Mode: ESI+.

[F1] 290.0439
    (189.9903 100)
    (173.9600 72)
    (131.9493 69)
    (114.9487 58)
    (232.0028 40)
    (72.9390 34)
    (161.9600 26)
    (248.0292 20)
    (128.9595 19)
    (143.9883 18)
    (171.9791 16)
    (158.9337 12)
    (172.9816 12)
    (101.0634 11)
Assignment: Likely inorganic or metal-containing ion. Confidence 0.80. Retention time: 146 s.

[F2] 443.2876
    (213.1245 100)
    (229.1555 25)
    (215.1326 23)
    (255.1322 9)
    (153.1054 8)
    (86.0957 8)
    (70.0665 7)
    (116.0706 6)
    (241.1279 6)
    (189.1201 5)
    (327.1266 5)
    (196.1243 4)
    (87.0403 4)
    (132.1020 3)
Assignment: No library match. Formula: undetermined. Small ions: 116.0706 C5H10NO2+, 86.0957 C5H12N+. Retention time: 146 s.

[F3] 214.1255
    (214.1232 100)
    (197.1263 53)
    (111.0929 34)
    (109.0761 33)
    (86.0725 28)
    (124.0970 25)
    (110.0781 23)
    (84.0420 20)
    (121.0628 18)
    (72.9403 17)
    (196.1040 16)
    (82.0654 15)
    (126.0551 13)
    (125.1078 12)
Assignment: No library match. Formula: undetermined. Small ions: 82.0654 C5H8N+. Retention time: 146 s.

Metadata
Source given for the study: vinegar
Instrument: Agilent 5977B,  TripleTOF5600
Material: commercial vinegar
Project: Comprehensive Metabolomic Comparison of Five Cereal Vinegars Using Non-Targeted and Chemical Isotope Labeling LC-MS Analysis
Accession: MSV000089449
